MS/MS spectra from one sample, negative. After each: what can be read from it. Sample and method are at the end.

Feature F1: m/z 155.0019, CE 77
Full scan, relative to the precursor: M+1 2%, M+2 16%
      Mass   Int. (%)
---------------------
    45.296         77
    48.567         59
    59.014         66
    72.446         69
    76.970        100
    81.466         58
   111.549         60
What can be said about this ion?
Tentative composition C3H7O5S-. RT = 18.8 min

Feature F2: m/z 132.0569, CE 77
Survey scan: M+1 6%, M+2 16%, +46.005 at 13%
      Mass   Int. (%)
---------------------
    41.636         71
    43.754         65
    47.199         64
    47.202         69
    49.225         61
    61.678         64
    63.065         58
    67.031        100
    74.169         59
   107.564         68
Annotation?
Composition C7H6N3-; not identified further. A better scan would help confirm this. Much of the strong signal is not assigned to this ion. RT = 18.8 min

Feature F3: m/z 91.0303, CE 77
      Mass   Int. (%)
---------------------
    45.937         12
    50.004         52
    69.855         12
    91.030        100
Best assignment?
Likely formula C5H4N2 ([M-H]-, ion C5H3N2-). A better scan would help confirm this. RT = 18.9 min.
Structure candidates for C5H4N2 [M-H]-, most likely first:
0.16 Pyrrole-2-carbonitrile, N#Cc1ccc[nH]1
0.07 1H-pyrrole-3-carbonitrile, N#Cc1cc[nH]c1
0.77 something else
Peak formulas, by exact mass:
50.004 = C3N- (C2H3N lost)
91.030 = precursor

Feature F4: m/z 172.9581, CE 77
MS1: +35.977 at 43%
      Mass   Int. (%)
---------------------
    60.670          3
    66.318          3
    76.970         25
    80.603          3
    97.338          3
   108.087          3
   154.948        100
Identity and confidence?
Tentative composition C2H5O5S2-. A better scan would help confirm this. RT = 18.8 min.
Peak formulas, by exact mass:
76.970 = CHO2S- (CH4O3S lost)
154.948 = C2H3O4S2- (H2O lost)

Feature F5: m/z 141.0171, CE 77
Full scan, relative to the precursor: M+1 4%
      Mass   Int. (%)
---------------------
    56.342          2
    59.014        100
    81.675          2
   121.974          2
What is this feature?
Tentative composition C4H6NaO4-. Another ion of the same compound would help confirm this. RT = 18.8 min.
Peak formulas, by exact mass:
59.014 = C2H3O2- (C2H3NaO2 lost)

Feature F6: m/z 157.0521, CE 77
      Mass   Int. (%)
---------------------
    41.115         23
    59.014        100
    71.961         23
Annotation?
Tentative composition C8H5N4-. A better scan would help confirm this. Much of the strong signal is not assigned to this ion. The spectrum may be mixed. RT = 18.8 min

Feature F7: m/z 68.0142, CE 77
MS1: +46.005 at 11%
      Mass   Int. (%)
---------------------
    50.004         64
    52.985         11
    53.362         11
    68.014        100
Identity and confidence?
Likely formula C3H3NO ([M-H]-, ion C3H2NO-). RT = 18.8 min.
Peak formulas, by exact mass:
50.004 = C3N- (H2O lost)
68.014 = precursor

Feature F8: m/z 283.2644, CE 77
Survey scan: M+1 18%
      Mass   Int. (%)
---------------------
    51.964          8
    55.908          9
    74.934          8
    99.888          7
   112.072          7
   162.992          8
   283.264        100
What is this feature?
Tentative composition C18H35O2-. RT = 18.8 min

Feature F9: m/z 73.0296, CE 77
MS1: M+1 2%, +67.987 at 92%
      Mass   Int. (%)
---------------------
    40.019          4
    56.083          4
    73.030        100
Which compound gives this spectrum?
Tentative composition C3H5O2-. A better scan would help confirm this. RT = 18.8 min

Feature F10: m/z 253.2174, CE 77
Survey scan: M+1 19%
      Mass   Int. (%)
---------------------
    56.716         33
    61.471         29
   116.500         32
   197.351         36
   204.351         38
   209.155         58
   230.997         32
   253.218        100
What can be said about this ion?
Composition C16H29O2-; not identified further. A better scan would help confirm this. Much of the strong signal is not assigned to this ion. RT = 18.8 min

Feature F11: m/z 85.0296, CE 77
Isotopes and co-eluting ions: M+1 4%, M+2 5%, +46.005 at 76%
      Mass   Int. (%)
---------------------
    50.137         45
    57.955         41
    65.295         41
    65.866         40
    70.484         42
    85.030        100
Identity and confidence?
Tentative composition C4H5O2-. A better scan would help confirm this. Much of the strong signal is not assigned to this ion. RT = 18.8 min

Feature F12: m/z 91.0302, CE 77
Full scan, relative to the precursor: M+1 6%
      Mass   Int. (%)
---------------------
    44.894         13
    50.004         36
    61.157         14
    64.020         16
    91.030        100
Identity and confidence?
Likely formula C5H4N2 ([M-H]-, ion C5H3N2-). RT = 18.8 min.
Structure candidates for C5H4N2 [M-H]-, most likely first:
0.22 Pyrrole-2-carbonitrile, N#Cc1ccc[nH]1
0.07 1H-pyrrole-3-carbonitrile, N#Cc1cc[nH]c1
0.03 pent-2-enedinitrile, N#CC=CCC#N
0.68 something else
Peak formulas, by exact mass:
50.004 = C3N- (C2H3N lost)
64.020 = C4H2N- (HCN lost)
91.030 = precursor

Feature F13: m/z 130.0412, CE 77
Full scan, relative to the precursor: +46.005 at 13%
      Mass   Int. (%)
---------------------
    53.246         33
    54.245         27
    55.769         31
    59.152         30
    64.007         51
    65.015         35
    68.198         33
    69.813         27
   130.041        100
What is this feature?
Likely formula C7H5N3 ([M-H]-, ion C7H4N3-). RT = 18.8 min

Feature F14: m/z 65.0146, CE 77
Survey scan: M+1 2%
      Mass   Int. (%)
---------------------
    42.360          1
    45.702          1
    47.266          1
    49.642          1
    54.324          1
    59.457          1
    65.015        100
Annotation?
Composition C3HN2-; not identified further. A better scan would help confirm this. RT = 18.9 min

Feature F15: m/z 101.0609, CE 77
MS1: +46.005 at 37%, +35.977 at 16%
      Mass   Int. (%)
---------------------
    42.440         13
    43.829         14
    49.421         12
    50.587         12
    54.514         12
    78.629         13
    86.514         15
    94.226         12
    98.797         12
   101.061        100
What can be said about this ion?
Composition C5H9O2-; not identified further. A better scan would help confirm this. Much of the strong signal is not assigned to this ion. RT = 18.8 min

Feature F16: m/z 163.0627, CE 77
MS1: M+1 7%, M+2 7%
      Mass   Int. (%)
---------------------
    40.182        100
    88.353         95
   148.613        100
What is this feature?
Tentative composition C7H7N4O-. A better scan would help confirm this. Much of the strong signal is not assigned to this ion. RT = 18.8 min

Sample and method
Source: Escherichia coli
MS platform: Thermo Orbitrap Exploris 240
Preparation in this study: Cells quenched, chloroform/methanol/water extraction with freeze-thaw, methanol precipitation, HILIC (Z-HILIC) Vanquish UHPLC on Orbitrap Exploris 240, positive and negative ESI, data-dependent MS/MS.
Strain: clinical isolate
Dose: 4x MIC
Time: 4 h
Material: bacterial cell pellet
Title: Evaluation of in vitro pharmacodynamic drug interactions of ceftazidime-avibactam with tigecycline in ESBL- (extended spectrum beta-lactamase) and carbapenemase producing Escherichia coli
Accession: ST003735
